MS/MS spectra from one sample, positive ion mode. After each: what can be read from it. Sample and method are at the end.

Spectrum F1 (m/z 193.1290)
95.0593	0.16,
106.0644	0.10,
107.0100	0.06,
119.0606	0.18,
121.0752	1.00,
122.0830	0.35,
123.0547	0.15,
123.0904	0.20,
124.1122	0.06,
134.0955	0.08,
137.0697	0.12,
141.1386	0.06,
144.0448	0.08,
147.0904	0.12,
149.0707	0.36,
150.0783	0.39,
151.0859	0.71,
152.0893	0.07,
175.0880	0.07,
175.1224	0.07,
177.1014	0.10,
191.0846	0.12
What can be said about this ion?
Low-mass fragments fit 141.1386 C8H17N2+, 124.1122 C8H14N+. No formula scored well. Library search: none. Eluted at 147 s.

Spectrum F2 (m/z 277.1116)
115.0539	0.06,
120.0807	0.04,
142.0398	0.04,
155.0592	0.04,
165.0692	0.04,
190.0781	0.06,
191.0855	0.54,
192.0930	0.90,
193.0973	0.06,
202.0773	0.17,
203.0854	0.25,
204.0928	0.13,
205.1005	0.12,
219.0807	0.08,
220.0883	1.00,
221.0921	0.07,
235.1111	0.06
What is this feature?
Probably not a sample metabolite as such: calcium adduct ion, CaC14H21O3+. (p = 0.78). Eluted at 128 s.

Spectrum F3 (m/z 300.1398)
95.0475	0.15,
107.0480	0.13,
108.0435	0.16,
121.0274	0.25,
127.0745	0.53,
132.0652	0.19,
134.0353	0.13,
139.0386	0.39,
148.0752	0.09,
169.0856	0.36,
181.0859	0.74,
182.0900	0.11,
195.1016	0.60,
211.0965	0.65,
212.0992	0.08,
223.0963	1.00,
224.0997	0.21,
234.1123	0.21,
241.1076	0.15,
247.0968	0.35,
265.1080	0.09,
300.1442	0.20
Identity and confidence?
Tentative formulas, best first: C14H22NO6+ (score 0.30, explains 93%). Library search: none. Eluted at 113 s.

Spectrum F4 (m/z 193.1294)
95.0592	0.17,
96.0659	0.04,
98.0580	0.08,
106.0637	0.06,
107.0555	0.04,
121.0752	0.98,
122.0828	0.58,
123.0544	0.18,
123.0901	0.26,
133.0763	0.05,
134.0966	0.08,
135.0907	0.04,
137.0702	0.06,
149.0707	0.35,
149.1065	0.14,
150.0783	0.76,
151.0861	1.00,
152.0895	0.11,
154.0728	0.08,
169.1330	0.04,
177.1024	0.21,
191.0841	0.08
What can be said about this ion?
Ion C11H17N2O+, likely [M+H]+ of C11H16N2O; structure open. (p = 0.78). Eluted at 151 s.
Annotated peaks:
- 177.1024: C10H13N2O+ loss of CH4
- 151.0861: C8H11N2O+ loss of C3H6
- 149.1065: C9H13N2+ loss of C2H4O
- 149.0707: C8H9N2O+ loss of C3H8
- 137.0702: C7H9N2O+ loss of C4H8
- 134.0966: C9H12N+ loss of C2H5NO
- 133.0763: C8H9N2+ loss of C3H8O
- 123.0901: C7H11N2+ loss of C4H6O
- 123.0544: C6H7N2O+ loss of C5H10
- 121.0752: C7H9N2+ loss of C4H8O
- 106.0637: C7H8N+ loss of C4H9NO
- 98.0580: C5H8NO+ loss of C6H9N
- 95.0592: C5H7N2+ loss of C6H10O

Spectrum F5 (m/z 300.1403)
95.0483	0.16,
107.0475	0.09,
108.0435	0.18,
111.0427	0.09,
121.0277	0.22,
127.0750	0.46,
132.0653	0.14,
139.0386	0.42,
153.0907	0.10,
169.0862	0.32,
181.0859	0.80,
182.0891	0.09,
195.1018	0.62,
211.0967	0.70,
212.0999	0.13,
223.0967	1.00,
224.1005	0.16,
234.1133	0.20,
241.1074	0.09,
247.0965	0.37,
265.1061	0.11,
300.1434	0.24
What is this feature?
Tentative formulas, best first: C14H22NO6+ (score 0.47, explains 94%). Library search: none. Eluted at 122 s.

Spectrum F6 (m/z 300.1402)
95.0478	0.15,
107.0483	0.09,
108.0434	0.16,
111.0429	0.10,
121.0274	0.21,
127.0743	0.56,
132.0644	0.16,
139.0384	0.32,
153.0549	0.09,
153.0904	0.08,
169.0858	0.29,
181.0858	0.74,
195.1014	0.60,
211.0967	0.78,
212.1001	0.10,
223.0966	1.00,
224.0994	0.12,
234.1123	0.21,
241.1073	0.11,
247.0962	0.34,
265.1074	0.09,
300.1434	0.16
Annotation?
Low-mass fragments fit 132.0644 C5H10NO3+. Tentative formulas, best first: C14H22NO6+ (score 0.37, explains 94%). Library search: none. Eluted at 125 s.

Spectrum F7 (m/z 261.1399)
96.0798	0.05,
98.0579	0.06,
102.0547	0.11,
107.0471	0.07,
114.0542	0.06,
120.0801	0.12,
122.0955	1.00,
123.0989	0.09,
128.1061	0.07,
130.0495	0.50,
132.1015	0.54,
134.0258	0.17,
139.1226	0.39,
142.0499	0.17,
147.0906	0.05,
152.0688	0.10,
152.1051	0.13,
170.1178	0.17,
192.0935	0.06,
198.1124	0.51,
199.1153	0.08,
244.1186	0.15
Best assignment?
Low-mass fragments fit 139.1226 C8H15N2+, 102.0547 C4H8NO2+. Tentative formulas, best first: C11H21N2O5+ (score 0.11, explains 86%). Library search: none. Eluted at 109 s.

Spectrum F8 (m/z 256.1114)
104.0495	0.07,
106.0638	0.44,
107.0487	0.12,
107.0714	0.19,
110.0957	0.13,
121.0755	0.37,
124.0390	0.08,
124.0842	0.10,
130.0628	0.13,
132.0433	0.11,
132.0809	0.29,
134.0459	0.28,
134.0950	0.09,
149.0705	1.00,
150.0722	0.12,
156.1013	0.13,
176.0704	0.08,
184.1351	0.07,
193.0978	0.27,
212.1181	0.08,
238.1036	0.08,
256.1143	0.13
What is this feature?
Tentative formulas, best first: C11H18N3O2S+ (score 0.43, explains 89%). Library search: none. Eluted at 136 s.

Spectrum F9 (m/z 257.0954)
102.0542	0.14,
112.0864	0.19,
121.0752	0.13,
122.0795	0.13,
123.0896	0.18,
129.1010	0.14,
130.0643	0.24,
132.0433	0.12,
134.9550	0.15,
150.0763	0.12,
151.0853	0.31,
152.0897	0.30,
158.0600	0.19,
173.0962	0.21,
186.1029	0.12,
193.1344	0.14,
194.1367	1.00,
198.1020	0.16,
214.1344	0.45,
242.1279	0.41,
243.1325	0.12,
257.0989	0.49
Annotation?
Low-mass fragments fit 122.0795 C4H12NO3+, 102.0542 C4H8NO2+. No formula scored well. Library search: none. Eluted at 216 s.

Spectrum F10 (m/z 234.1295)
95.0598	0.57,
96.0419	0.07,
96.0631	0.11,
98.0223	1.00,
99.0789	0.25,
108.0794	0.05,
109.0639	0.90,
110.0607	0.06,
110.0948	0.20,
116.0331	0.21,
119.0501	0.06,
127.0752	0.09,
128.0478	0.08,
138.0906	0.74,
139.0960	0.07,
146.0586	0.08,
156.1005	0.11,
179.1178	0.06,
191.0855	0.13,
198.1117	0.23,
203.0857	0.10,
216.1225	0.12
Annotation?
Ion C10H20NO5+, likely [M+H]+ of C10H19NO5; structure open. A better scan would help confirm this. (p = 0.87). Eluted at 136 s.
Candidates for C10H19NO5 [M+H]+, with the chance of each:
- CC(O)C(C)(C)C(O)C(=O)NCCC(=O)O 19%
- other 81%
Annotated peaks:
- 216.1225: C10H18NO4+ loss of H2O
- 198.1117: C10H16NO3+ loss of 2 H2O
- 156.1005: C8H14NO2+ loss of C2H6O3
- 146.0586: C9H8NO+ loss of CH12O4
- 138.0906: C8H12NO+ loss of C2H8O4
- 128.0478: C9H6N+
- 127.0752: C7H11O2+
- 119.0501: C8H7O+
- 116.0331: C4H6NO3+
- 110.0948: C7H12N+
- 110.0607: C6H8NO+
- 109.0639: C7H9O+
- 108.0794: C7H10N+
- 99.0789: C6H11O+
- 98.0223: C4H4NO2+
- 96.0419: C5H6NO+

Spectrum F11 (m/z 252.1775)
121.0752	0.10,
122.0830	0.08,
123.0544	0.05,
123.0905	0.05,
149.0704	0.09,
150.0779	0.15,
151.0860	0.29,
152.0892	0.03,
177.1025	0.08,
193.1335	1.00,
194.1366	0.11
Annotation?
No formula scored well. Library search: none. Eluted at 220 s.

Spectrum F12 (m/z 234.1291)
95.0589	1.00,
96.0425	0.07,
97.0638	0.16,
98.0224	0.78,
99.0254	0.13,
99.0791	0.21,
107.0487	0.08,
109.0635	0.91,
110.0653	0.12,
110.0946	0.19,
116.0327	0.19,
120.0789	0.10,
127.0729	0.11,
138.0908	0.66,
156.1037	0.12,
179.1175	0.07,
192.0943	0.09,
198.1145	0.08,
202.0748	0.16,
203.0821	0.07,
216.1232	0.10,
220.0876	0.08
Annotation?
Ion C10H20NO5+, likely [M+H]+ of C10H19NO5; structure open. A better scan would help confirm this. (p = 0.88). Eluted at 132 s.
Candidates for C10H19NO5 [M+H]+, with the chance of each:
- CC(O)C(C)(C)C(O)C(=O)NCCC(=O)O 19%
- other 81%
Annotated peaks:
- 216.1232: C10H18NO4+ loss of H2O
- 138.0908: C8H12NO+ loss of C2H8O4
- 127.0729: C7H11O2+
- 120.0789: C8H10N+
- 116.0327: C4H6NO3+
- 110.0946: C7H12N+
- 109.0635: C7H9O+
- 107.0487: C7H7O+
- 99.0791: C6H11O+
- 98.0224: C4H4NO2+
- 97.0638: C6H9O+
- 96.0425: C5H6NO+

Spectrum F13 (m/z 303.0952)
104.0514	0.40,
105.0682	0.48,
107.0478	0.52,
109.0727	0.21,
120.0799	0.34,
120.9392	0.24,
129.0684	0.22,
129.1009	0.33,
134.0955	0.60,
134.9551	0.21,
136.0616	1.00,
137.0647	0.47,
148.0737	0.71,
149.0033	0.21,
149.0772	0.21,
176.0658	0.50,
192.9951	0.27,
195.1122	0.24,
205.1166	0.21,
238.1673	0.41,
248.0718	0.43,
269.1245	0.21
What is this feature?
Precursor loses H3PO4 to 205.1166. No formula scored well. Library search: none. Eluted at 103 s.

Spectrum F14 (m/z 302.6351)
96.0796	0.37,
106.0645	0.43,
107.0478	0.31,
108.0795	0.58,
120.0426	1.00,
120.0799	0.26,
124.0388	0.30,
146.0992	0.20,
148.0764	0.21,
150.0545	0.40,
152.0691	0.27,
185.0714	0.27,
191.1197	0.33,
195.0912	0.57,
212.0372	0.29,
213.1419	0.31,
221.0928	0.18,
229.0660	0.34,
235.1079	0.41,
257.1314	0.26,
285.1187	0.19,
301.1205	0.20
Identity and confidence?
No formula scored well. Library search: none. Eluted at 206 s.

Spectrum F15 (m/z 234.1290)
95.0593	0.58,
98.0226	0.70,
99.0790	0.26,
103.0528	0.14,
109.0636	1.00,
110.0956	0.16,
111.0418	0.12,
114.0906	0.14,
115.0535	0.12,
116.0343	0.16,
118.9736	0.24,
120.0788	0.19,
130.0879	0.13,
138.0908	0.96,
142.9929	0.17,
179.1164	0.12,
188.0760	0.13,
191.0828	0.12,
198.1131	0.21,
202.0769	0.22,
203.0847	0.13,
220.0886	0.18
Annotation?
No formula scored well. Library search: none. Eluted at 115 s.

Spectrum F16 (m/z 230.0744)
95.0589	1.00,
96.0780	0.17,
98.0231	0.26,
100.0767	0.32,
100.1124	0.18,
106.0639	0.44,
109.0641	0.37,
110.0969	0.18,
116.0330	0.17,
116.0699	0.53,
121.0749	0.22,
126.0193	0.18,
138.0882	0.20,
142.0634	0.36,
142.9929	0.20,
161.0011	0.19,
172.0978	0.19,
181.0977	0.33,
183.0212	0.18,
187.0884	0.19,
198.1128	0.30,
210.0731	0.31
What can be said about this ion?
Low-mass fragments fit 116.0699 C5H10NO2+, 116.0330 C4H6NO3+. No formula scored well. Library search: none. Eluted at 106 s.

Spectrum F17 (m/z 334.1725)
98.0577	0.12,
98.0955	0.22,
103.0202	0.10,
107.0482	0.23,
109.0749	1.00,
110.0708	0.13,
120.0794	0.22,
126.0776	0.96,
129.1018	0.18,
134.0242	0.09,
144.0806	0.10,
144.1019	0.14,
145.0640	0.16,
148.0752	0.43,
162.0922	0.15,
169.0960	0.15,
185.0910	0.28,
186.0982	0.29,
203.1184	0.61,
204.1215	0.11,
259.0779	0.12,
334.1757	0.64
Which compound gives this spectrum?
Low-mass fragments fit 98.0955 C6H12N+. Tentative formulas, best first: C17H24N3O4+ (score 0.23, explains 93%). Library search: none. Eluted at 221 s.

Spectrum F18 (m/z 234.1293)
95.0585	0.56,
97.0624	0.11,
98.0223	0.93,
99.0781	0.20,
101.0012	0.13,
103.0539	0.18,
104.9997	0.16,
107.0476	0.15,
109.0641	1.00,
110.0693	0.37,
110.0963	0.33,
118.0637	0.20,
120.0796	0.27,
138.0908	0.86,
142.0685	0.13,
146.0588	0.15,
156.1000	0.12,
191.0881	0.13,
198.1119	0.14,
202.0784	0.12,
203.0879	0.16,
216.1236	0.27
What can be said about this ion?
Precursor loses CH5N to 203.0879. Low-mass fragments fit 110.0963 C7H12N+. Tentative formulas, best first: C10H20NO5+ (score 0.11, explains 73%). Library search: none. Eluted at 119 s.

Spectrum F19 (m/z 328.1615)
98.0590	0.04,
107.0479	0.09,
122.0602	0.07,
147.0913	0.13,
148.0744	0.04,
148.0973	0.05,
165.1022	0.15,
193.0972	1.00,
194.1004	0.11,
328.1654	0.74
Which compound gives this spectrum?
Tentative formulas, best first: C18H22N3O3+ (score 0.56, explains 91%). Top candidate: [M+H]+ of C18H21N3O3. If C18H22N3O3+: assigned ions: 193.0972 C10H13N2O2+, 165.1022 C9H13N2O+, 148.0744 C9H10NO+, 147.0913 C9H11N2+, 122.0602 C7H8NO+, 107.0479 C7H7O+, 98.0590 C5H8NO+. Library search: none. Eluted at 215 s.

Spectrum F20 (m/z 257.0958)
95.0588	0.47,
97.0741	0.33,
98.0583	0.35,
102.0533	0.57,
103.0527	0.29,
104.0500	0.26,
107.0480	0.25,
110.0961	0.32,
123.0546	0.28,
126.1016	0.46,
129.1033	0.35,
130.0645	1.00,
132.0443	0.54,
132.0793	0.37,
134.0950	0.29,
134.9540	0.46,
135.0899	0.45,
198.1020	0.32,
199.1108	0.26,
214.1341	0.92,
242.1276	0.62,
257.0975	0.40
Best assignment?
Low-mass fragments fit 129.1033 C6H13N2O+, 102.0533 C4H8NO2+. No formula scored well. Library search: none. Eluted at 214 s.

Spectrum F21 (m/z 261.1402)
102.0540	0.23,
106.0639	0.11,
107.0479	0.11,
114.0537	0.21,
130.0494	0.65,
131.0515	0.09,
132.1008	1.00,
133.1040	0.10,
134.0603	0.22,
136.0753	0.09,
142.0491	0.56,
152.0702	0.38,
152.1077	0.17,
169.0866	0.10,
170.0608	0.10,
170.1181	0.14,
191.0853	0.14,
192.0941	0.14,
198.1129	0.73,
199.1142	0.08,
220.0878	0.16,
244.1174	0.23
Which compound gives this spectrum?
Low-mass fragments fit 152.1077 C9H14NO+. No formula scored well. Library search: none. Eluted at 126 s.

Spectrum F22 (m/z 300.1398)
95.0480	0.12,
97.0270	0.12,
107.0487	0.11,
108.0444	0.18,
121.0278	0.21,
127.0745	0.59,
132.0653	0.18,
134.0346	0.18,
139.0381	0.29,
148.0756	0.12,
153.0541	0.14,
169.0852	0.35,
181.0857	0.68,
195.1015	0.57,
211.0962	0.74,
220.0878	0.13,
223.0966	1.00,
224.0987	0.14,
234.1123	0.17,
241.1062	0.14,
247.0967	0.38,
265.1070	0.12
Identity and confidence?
Tentative formulas, best first: C14H22NO6+ (score 0.36, explains 93%). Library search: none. Eluted at 118 s.

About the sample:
Source: Photorhabdus or Xenorhabdus
Acquired on: impact
Preparation in this study: Bacterial cultures grown in two media, extracted with methanol, analysed by LC-MS/MS on a Bruker impact qTOF.
This injection: extract: methanol; material: bacterial culture extract; method: Bruker impact qTOF LC-MS/MS
Study: PhotoXeno Thai screen
Repository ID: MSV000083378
